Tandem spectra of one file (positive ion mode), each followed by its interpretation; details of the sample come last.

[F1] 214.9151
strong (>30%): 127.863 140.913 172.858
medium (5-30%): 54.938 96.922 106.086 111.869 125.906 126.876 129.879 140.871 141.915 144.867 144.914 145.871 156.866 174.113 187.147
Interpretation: Reads as inorganic or metal-containing ion. Observed at 906 s.

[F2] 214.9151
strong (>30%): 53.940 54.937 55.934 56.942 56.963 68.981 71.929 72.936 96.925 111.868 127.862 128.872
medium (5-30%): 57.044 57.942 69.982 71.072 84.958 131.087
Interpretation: Reads as inorganic or metal-containing ion. Observed at 906 s.

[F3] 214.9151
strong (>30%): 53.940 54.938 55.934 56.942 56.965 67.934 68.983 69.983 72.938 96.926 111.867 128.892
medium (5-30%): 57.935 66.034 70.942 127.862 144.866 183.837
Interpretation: Reads as inorganic or metal-containing ion. Observed at 907 s.

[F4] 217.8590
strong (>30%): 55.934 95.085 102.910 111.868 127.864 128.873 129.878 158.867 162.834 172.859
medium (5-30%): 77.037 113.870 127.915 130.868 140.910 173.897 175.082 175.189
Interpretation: Reads as inorganic or metal-containing ion. Observed at 907 s.

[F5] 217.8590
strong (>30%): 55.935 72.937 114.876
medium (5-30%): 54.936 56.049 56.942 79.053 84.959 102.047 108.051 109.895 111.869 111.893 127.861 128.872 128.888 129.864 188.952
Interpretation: Reads as inorganic or metal-containing ion. Observed at 907 s.

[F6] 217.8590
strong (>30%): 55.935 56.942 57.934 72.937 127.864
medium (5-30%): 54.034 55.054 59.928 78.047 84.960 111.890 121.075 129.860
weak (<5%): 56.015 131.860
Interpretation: Reads as inorganic or metal-containing ion. Observed at 907 s.

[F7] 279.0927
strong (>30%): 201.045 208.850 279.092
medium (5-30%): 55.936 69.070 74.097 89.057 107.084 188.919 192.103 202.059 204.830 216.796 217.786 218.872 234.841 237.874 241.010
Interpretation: Ion formula probably C18H16OP+. Much of the strong signal is not assigned to this ion. Observed at 907 s.

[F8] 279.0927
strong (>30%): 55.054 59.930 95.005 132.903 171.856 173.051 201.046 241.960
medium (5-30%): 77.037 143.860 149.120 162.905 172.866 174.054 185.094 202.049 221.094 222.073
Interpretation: [M+H]+ of C18H15OP; best candidate, uncertain: Triphenylphosphine oxide, O=P(c1ccccc1)(c1ccccc1)c1ccccc1. Much of the strong signal is not assigned to this ion. Observed at 907 s.

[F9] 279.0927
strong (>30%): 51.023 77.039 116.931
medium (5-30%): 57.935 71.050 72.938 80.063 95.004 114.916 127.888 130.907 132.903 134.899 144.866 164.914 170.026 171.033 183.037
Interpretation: Ion formula probably C18H16OP+. Much of the strong signal is not assigned to this ion. Observed at 907 s.

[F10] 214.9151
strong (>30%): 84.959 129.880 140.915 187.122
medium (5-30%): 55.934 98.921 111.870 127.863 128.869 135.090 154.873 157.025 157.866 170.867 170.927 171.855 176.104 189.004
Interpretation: Reads as inorganic or metal-containing ion. Observed at 908 s.

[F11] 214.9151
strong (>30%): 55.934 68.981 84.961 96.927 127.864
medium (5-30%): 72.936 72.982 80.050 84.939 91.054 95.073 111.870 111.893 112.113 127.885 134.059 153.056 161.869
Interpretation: Reads as inorganic or metal-containing ion. Observed at 908 s.

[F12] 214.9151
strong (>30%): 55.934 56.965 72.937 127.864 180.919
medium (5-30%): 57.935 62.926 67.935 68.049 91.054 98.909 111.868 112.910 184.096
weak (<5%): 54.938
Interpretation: Reads as inorganic or metal-containing ion. Observed at 908 s.

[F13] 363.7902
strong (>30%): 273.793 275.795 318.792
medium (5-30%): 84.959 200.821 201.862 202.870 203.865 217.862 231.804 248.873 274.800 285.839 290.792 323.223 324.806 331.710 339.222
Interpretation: Reads as inorganic or metal-containing ion. Observed at 908 s.

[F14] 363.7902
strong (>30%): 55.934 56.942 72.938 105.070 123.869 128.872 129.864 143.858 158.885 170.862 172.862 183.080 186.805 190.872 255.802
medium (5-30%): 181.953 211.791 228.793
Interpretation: Reads as inorganic or metal-containing ion. Observed at 908 s.

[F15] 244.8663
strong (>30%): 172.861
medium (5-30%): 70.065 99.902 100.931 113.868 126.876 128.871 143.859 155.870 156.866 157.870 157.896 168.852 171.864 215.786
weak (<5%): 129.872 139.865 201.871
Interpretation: Reads as inorganic or metal-containing ion. Observed at 908 s.

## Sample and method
Source: Tunicata
Acquired on: 6545 Q-TOF LC/MS
Preparation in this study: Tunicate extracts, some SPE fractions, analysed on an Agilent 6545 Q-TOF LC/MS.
Method: Agilent 6545 Q-TOF LC/MS
Material: tunicate
Study: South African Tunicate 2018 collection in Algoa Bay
